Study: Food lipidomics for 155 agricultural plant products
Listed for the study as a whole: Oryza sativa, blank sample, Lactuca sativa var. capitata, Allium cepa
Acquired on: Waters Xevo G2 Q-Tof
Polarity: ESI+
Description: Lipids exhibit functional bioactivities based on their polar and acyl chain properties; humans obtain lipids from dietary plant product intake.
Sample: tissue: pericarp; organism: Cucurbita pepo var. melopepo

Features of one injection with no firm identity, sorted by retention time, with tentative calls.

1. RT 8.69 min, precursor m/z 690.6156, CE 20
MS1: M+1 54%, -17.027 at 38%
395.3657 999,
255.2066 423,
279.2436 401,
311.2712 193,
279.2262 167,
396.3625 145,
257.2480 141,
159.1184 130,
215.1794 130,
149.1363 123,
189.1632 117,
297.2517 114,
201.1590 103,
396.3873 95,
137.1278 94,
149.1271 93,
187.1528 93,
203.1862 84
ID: Tentatively the lipid CE 20:4 (C47H76O2, [M+NH4]+).
Assigned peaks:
- 396.3873 C25H50NO2+
- 396.3625 C28H46N+
- 395.3657 C29H47+
- 311.2712 C23H35+
- 257.2480 C16H33O2+
- 215.1794 C16H23+
- 189.1632 C14H21+
- 159.1184 C12H15+

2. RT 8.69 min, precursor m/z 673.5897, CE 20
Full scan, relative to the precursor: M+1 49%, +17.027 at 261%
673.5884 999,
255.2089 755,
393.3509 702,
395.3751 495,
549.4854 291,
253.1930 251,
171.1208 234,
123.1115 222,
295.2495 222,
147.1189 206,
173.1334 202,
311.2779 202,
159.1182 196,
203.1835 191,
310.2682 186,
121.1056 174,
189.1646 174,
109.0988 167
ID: Ion formula C47H77O2+; adduct and structure open. Another ion of the same compound would help confirm this.

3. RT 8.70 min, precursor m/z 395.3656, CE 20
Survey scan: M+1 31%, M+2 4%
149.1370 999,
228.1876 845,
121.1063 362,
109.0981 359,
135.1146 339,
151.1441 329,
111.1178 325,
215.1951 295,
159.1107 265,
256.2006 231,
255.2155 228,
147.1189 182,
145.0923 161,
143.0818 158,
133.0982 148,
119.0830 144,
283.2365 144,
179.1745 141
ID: Ion formula probably C29H47+. Possibly formed in the source. Much of the strong signal is not assigned to this ion.

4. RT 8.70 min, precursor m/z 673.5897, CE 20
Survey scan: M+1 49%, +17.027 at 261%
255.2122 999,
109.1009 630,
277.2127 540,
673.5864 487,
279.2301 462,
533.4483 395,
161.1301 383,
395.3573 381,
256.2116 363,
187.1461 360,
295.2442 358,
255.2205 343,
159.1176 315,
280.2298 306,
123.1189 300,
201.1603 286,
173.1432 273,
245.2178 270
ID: Ion formula C47H77O2+; adduct and structure open. Another ion of the same compound would help confirm this.

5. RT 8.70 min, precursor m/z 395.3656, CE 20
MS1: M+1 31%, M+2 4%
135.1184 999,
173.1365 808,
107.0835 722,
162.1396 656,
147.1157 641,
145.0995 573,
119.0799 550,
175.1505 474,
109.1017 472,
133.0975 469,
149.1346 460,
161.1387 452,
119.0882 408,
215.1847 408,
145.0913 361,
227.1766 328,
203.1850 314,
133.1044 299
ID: Small ions: 161.1387 C6H17N4O+, 135.1184 C10H15+, 119.0799 C4H11N2O2+, 109.1017 C8H13+.

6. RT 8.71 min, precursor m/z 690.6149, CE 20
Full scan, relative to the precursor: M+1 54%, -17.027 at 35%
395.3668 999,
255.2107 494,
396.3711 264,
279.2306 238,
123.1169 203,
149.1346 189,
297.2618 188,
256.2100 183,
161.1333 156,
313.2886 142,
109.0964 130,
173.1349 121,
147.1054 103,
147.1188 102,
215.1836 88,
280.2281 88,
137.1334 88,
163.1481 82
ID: Tentatively the lipid CE 20:4 (C47H76O2, [M+NH4]+). This scan alone may not settle the call.
Assigned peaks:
- 395.3668 C29H47+
- 313.2886 C23H37+
- 280.2281 C17H30NO2+
- 279.2306 C18H31O2+
- 255.2107 C19H27+
- 163.1481 C12H19+
- 161.1333 C12H17+
- 137.1334 C10H17+
- 123.1169 C9H15+

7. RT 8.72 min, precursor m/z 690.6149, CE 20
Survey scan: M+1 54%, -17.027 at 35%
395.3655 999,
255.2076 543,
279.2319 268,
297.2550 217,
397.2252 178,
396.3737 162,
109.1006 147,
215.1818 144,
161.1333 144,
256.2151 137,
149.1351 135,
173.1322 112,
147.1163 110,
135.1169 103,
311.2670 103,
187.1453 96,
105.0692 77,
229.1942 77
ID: Likely the lipid CE 20:4 (C47H76O2, [M+NH4]+). This scan alone may not settle the call.
Assigned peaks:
- 395.3655 C29H47+
- 297.2550 C22H33+
- 279.2319 C18H31O2+
- 229.1942 C17H25+
- 215.1818 C16H23+
- 173.1322 C13H17+
- 161.1333 C12H17+
- 147.1163 C11H15+
- 135.1169 C10H15+
- 109.1006 C8H13+
- 105.0692 C8H9+

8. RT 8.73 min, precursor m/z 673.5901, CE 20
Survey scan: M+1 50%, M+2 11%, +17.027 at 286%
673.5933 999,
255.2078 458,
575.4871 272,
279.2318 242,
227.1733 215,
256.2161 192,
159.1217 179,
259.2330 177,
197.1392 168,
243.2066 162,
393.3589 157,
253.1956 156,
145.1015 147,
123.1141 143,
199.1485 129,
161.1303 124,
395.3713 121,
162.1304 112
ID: Ion formula C47H77O2+; adduct and structure open. Another ion of the same compound would help confirm this.

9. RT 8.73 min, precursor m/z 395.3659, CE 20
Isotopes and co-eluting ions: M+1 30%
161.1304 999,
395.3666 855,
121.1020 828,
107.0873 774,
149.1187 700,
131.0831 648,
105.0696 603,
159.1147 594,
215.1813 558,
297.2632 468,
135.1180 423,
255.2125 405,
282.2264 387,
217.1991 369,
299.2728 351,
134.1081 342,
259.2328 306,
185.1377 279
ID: Ion formula C29H47+; adduct and structure open. Possibly formed in the source. Much of the strong signal is not assigned to this ion.

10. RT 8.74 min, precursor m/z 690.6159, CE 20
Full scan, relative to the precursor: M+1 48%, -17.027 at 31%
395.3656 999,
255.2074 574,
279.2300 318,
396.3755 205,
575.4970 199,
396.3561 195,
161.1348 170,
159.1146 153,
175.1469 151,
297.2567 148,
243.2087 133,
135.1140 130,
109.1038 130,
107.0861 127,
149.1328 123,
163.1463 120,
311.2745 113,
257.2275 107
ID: Likely the lipid CE 20:4 (C47H76O2, [M+NH4]+).
Assigned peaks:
- 395.3656 C29H47+
- 311.2745 C23H35+
- 297.2567 C22H33+
- 279.2300 C18H31O2+
- 257.2275 C19H29+
- 243.2087 C18H27+
- 175.1469 C13H19+
- 149.1328 C11H17+
- 107.0861 C8H11+

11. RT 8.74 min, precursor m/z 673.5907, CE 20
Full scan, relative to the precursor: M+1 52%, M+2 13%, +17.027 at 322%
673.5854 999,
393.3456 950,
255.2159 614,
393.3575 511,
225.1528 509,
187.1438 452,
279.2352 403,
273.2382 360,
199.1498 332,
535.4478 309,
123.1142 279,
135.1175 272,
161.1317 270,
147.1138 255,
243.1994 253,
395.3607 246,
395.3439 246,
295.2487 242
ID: Ion formula C47H77O2+; adduct and structure open. Another ion of the same compound would help confirm this. Much of the strong signal is not assigned to this ion.

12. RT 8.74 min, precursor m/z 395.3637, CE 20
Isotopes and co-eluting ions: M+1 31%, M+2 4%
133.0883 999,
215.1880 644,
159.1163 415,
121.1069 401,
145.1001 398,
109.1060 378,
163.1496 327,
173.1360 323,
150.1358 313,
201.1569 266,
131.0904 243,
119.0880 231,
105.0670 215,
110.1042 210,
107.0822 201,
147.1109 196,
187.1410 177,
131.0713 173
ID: Ion formula C29H47+; adduct and structure open. Possibly formed in the source. Much of the strong signal is not assigned to this ion.

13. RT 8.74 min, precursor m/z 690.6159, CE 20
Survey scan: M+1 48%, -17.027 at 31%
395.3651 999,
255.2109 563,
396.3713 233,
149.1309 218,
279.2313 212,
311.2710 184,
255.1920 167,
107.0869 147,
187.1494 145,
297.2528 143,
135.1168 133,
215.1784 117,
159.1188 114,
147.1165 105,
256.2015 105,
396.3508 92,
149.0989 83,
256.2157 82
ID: Likely the lipid CE 20:4 (C47H76O2, [M+NH4]+).
Assigned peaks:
- 395.3651 C29H47+
- 311.2710 C23H35+
- 279.2313 C18H31O2+
- 255.2109 C19H27+
- 215.1784 C16H23+
- 187.1494 C14H19+
- 149.1309 C11H17+
- 147.1165 C11H15+
- 135.1168 C10H15+
- 107.0869 C8H11+

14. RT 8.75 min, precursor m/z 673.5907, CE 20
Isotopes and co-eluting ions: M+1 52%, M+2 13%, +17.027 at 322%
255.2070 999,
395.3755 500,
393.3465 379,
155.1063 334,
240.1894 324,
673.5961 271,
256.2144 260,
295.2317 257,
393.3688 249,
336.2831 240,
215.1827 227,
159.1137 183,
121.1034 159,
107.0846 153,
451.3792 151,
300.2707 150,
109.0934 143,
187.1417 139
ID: Ion formula C47H77O2+; adduct and structure open. Another ion of the same compound would help confirm this. Much of the strong signal is not assigned to this ion.

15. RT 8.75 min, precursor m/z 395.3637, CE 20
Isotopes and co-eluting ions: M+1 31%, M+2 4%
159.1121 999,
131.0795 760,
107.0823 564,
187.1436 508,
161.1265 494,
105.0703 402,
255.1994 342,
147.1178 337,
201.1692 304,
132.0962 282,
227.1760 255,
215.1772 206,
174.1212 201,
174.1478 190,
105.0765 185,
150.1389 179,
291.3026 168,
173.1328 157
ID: Ion formula C29H47+; adduct and structure open. Possibly formed in the source. Much of the strong signal is not assigned to this ion.
